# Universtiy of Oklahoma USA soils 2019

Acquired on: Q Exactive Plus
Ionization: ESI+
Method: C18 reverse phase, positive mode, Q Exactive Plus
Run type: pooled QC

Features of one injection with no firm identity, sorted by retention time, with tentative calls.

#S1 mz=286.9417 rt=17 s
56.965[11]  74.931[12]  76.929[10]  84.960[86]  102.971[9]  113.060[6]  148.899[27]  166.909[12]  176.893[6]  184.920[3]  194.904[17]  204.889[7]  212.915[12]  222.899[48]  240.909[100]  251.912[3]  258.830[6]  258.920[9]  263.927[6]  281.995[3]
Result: Reads as inorganic or metal-containing ion.

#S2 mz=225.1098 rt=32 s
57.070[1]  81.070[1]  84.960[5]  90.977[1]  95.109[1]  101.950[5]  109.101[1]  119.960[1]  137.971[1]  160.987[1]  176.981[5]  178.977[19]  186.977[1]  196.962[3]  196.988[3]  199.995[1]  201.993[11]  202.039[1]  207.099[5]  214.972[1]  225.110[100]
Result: Mass differences fit H2O to 207.099. Small ions: 57.070 C4H9+. Formula: undetermined. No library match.

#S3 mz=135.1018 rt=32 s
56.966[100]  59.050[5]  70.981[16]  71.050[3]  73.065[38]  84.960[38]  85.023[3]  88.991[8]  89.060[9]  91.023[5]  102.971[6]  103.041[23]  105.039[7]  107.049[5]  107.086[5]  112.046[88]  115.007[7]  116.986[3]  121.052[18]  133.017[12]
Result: C6H15O3+; most likely C6H14O3 as [M+H]+. No structure assigned. Some main peaks are unassigned, so the spectrum may be mixed.
